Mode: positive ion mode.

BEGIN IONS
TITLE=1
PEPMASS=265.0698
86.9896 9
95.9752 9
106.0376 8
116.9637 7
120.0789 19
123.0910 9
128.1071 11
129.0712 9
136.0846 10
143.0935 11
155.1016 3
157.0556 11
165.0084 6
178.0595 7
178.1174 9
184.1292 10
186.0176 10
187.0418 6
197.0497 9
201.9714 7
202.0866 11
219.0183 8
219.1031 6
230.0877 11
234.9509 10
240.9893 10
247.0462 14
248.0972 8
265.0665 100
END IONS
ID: No confident formula. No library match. tR 2.4 min.

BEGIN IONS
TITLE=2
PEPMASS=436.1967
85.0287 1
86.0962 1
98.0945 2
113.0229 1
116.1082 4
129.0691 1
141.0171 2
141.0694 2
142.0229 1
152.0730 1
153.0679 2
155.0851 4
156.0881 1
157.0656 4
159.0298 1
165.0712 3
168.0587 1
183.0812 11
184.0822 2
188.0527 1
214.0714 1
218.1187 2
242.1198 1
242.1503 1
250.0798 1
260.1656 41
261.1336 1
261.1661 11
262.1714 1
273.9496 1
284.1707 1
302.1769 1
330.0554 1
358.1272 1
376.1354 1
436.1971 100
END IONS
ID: Best ion formula, uncertain: C22H30NO8+. This scan alone may not settle the call. tR 3.1 min.

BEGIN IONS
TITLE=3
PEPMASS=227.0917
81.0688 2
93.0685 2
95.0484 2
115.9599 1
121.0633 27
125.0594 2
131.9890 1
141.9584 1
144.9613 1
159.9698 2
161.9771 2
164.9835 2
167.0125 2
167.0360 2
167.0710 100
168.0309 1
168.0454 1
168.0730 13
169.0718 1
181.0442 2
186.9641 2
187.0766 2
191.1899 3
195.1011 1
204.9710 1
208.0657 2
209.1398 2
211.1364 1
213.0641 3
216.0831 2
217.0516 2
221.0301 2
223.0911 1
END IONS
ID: Best ion formula, uncertain: C11H15O5+. This spectrum alone may not be enough to confirm it. (p = 0.82). tR 3.1 min.
Peak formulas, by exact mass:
167.0710 = C9H11O3+ (loss of C2H4O2)

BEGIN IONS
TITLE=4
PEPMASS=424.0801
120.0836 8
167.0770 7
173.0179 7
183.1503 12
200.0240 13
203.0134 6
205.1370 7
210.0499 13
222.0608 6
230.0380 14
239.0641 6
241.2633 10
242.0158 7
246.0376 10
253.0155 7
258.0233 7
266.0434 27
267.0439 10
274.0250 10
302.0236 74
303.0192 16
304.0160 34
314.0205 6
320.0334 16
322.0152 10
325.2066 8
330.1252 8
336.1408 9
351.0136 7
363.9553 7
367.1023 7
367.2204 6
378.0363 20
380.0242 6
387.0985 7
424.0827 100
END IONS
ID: Candidate ion formulas, none certain: C17H18N3O8S+ 0.16. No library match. tR 3.2 min.

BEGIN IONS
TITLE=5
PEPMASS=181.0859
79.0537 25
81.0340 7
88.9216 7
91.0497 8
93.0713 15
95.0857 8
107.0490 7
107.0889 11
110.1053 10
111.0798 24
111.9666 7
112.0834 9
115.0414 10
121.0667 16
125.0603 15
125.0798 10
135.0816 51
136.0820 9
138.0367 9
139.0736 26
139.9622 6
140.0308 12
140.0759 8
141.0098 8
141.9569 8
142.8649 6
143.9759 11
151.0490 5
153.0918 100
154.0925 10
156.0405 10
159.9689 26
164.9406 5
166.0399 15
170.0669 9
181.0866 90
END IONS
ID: Ion formula C10H13O3+; adduct and structure open. tR 2.7 min.

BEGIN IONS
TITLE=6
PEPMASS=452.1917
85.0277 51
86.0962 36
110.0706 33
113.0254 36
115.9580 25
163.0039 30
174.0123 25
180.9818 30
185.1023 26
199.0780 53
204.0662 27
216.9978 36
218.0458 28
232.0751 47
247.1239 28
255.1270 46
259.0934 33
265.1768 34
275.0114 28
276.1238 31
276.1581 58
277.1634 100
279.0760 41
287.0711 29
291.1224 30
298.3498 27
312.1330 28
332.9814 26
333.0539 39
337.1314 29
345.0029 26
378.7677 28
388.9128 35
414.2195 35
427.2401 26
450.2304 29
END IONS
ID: Neutral losses: C6H8O6 to 276.1581. Fragments with one fitting formula: 110.0706 C5H8N3+, 86.0962 C5H12N+, 85.0277 C4H5O2+. Often a marker: 110.0706 (histidine immonium), 86.0962 (leucine or isoleucine immonium); isomers are possible. No confident formula. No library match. tR 2.4 min.

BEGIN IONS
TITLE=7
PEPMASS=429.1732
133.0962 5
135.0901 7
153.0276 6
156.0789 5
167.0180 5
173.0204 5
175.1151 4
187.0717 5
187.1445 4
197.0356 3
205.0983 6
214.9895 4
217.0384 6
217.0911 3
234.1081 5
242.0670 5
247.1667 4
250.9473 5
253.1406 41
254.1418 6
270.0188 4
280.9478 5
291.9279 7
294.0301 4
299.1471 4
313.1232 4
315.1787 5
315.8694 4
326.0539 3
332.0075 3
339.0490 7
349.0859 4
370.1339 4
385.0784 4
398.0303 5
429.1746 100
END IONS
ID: Best ion formula, uncertain: C18H30NaO10+. tR 3.1 min.

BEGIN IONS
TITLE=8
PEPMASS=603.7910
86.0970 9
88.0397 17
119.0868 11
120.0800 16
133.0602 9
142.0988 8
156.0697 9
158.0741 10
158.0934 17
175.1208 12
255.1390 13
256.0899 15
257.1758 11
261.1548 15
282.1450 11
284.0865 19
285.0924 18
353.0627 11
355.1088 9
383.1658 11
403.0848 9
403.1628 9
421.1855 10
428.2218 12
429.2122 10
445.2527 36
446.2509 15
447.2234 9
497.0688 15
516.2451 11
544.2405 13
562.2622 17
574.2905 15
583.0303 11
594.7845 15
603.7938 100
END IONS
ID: Fragments with one fitting formula: 88.0397 C3H6NO2+, 86.0970 C5H12N+. Often a marker: 86.0970 (leucine or isoleucine immonium); isomers are possible. No confident formula. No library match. tR 2.4 min.

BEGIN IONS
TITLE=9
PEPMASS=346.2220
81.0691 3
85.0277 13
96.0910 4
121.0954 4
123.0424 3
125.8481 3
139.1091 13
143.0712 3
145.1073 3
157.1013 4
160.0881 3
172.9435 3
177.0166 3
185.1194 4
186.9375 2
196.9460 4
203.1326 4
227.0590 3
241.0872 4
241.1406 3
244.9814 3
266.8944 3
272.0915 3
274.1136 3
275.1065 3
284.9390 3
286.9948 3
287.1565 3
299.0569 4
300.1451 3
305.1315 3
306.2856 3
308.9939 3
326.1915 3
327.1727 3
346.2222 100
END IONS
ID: Best ion formula, uncertain: C17H32NO6+. This spectrum alone may not be enough to confirm it. tR 2.8 min.

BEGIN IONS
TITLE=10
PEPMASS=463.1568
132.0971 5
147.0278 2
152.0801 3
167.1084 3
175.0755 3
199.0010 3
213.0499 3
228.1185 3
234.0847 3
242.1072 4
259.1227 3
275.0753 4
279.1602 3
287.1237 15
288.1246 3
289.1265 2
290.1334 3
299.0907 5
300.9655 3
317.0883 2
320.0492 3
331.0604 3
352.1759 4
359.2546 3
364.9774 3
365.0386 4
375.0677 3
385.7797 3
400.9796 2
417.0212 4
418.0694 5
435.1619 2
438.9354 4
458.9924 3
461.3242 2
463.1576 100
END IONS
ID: Neutral losses: CO to 435.1619, C6H8O6 to 287.1237. No confident formula. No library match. tR 3.3 min.

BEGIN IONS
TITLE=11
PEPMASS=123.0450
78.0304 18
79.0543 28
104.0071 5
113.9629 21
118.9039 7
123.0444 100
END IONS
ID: Neutral losses: CO2 to 79.0543. Fragments with one fitting formula: 79.0543 C6H7+. No confident formula. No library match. tR 2.5 min.

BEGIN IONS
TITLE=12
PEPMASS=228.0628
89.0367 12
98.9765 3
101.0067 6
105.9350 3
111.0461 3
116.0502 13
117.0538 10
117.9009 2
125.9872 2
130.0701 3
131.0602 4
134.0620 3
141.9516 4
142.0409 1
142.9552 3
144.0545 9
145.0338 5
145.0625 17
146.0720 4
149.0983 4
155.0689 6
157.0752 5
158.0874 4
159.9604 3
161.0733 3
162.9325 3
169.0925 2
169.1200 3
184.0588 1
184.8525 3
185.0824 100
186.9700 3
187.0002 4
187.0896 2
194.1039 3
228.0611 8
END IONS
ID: Ion formula C11H11NNaO3+; adduct and structure open. Another ion of the same compound would help confirm this. Much of the strong signal is not assigned to this ion. tR 2.5 min.

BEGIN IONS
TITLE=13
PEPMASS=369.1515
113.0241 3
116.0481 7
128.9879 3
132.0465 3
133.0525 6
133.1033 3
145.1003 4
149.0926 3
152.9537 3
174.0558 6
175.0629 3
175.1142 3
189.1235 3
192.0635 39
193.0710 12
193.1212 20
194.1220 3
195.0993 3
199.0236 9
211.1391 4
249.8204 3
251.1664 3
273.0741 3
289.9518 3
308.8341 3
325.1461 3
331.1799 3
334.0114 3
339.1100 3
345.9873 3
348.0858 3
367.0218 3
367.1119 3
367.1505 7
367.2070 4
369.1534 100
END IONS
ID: Best ion formula, uncertain: C16H26NaO8+. (p = 0.77). tR 3.0 min.
Peak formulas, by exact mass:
199.0236 = C8H7O6+
195.0993 = C9H16NaO3+
193.0710 = C7H13O6+
145.1003 = C11H13+
113.0241 = C5H5O3+

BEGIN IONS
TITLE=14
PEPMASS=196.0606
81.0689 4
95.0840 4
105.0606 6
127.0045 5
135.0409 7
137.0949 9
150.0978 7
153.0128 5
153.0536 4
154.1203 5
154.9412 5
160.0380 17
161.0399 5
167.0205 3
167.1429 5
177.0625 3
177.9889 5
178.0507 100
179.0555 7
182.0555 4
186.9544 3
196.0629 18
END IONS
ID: Best ion formula, uncertain: C9H10NO4+. (p = 0.81). tR 3.1 min.
Peak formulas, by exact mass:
178.0507 = C9H8NO3+ (loss of H2O)
153.0536 = C8H9O3+ (loss of HNCO)
81.0689 = C6H9+

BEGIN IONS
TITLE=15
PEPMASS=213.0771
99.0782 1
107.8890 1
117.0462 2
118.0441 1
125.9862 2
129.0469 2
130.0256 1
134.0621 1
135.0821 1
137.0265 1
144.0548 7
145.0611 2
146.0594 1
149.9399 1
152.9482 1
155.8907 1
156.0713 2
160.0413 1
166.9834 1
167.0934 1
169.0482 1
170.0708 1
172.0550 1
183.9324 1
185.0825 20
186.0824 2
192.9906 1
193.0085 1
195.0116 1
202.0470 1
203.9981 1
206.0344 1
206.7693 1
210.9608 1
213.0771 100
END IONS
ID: Ion C11H9N4O+, likely [M+H]+ of C11H8N4O; structure open. (p = 0.83). tR 2.3 min.
Peak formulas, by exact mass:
213.0771 = precursor
185.0825 = C10H9N4+ (loss of CO)
170.0708 = C10H8N3+ (loss of HNCO)
144.0548 = C8H6N3+ (loss of C3H3NO)
Candidates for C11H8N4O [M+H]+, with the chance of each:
0.20 3-methyl-[1,2,4]triazino[3,4-a]phthalazin-4-one, Cc1nnc2c3ccccc3cnn2c1=O
0.04 3-methyl-[1,2,4]triazino[4,3-c]quinazolin-4-one, Cc1nnc2c3ccccc3ncn2c1=O
0.76 not listed

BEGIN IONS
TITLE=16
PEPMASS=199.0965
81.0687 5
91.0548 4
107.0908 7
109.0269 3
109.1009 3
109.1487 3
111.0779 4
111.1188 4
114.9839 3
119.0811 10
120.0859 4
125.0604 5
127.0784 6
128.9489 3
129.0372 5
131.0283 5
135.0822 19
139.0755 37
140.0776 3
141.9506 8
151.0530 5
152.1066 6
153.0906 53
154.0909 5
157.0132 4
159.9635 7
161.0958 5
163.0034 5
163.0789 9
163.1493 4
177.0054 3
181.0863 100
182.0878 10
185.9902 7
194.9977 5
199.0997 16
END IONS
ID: Ion C10H15O4+, likely [M+H]+ of C10H14O4; structure open. (p = 0.73). tR 2.7 min.
Peak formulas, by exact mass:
181.0863 = C10H13O3+ (loss of H2O)
153.0906 = C9H13O2+ (loss of CH2O2)
139.0755 = C8H11O2+ (loss of C2H4O2)
125.0604 = C7H9O2+ (loss of C3H6O2)

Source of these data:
Source: Homo sapiens
Instrument: maXis 4G
Preparation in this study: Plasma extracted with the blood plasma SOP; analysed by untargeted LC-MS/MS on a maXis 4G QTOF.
Clinical group: liver cirrhosis
Material: blood plasma
Project: Nobel twin study blood plasma
Repository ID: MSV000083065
